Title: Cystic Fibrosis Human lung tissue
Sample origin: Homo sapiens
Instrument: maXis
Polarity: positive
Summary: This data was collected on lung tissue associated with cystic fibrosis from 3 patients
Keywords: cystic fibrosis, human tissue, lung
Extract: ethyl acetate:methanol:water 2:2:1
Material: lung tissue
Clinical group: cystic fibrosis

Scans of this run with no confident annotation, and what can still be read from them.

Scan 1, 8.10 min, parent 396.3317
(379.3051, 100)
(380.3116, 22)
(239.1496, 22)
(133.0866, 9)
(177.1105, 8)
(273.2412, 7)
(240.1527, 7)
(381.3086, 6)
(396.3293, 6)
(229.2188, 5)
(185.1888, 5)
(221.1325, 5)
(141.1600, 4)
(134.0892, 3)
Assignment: [M+NH4]+ of C20H42O6; a weak lead is 2-[2-[2-[2-(2-decoxyethoxy)ethoxy]ethoxy]ethoxy]ethanol, CCCCCCCCCCOCCOCCOCCOCCOCCO or something close to it. Likely class: Organooxygen compounds.
Peak assignments: 396.3293 C20H46NO6+ precursor; 379.3051 C20H43O6+ (loss of NH3); 239.1496 C10H23O6+ (loss of C10H23N); 185.1888 C12H25O+; 177.1105 C8H17O4+; 133.0866 C6H13O3+
Ranked candidates for C20H42O6 [M+NH4]+: 2-[2-[2-[2-(2-decoxyethoxy)ethoxy]ethoxy]ethoxy]ethanol, CCCCCCCCCCOCCOCCOCCOCCOCCO, p=35%; CC(C)CCCCCCCOCCOCCOCCOCCOCCO, p=11%; CCCCCCC(C)CCOCCOCCOCCOCCOCCO, p=5%; CCCCC(C)CCCCOCCOCCOCCOCCOCCO, p=5%; CCCCCCCC(C)COCCOCCOCCOCCOCCO, p=5%; not listed, p=39%

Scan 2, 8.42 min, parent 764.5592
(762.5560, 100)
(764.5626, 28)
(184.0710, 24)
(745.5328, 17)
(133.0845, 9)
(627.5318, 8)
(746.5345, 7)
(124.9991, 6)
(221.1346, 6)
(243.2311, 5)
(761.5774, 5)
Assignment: Tentative composition C44H79NO7P+. Some main peaks are unassigned, so the spectrum may be mixed.

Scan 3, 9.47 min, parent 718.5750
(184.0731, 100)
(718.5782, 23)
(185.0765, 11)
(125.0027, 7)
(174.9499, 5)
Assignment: Probably PC O-32:1, C40H80NO7P, as [M+H]+.

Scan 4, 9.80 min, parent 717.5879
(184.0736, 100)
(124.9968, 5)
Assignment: Likely formula C40H81N2O6P ([M+H]+, ion C40H82N2O6P+). Likely class: Sphingolipids.

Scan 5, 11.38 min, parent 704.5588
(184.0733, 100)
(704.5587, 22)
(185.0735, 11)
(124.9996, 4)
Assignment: A weak lead: PC O-31:1, C39H78NO7P, [M+H]+.

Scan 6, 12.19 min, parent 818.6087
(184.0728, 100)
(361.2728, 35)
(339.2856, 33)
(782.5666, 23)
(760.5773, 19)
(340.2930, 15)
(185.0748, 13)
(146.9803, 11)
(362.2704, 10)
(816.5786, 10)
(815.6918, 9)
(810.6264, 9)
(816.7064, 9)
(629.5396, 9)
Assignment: A weak lead: PC O-40:7, C48H84NO7P, [M+H]+.
Peak assignments: 362.2704 C22H36NO3+; 361.2728 C23H37O3+

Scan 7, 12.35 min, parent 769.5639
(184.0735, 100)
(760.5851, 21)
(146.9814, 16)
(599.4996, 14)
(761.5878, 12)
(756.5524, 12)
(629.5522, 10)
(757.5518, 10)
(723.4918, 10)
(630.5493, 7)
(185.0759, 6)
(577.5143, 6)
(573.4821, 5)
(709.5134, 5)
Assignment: A weak lead: SM 36:1;O2, C41H83N2O6P, [M+K]+. Another ion of the same compound would help confirm this.

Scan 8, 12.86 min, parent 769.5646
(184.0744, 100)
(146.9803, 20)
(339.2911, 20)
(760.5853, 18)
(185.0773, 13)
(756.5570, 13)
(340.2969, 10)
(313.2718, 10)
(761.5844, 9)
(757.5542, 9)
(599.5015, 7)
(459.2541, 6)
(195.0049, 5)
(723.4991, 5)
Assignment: A weak lead: SM 36:1;O2, C41H83N2O6P, [M+K]+. Another ion of the same compound would help confirm this.
Peak assignments: 313.2718 C19H37O3+

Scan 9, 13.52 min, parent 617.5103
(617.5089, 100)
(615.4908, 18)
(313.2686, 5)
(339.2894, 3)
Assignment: Tentative composition C37H70NaO5+.

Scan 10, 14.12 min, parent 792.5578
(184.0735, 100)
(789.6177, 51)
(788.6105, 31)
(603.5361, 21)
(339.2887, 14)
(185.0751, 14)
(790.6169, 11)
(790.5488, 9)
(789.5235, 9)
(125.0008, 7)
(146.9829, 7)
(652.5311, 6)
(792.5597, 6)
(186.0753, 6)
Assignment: A weak lead: PS 35:2, C41H76NO10P, [M+NH4]+. What was isolated is the M+1 isotope of that ion.

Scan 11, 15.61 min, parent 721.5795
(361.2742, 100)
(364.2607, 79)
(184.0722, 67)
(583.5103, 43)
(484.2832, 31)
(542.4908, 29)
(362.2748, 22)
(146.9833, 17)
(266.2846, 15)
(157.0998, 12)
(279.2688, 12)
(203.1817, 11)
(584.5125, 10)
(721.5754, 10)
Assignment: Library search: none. Formula: undetermined.

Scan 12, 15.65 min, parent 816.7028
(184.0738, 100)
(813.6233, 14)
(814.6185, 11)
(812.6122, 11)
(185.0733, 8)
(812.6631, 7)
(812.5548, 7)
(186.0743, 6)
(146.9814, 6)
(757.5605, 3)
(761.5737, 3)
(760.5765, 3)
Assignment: A weak lead: SM 42:1;O2, C47H95N2O6P, [M+H]+. What was isolated is the M+1 isotope of that ion.

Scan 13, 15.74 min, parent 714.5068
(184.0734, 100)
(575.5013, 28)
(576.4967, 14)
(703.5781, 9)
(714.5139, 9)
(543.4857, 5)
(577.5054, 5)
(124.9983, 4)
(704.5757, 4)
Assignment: Tentative composition C37H74NNaO8P+. Likely class: Glycerophospholipids. Another ion of the same compound would help confirm this.
Peak assignments: 575.5013 C35H68NaO4+ (loss of C2H6NO4P)

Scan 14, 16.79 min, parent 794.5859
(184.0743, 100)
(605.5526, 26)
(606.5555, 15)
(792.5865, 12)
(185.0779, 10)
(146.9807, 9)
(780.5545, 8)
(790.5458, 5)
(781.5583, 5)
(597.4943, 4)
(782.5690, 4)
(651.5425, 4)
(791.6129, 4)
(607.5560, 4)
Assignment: Tentative composition C42H83NO10P+. What was isolated is the M+2 isotope of that ion.
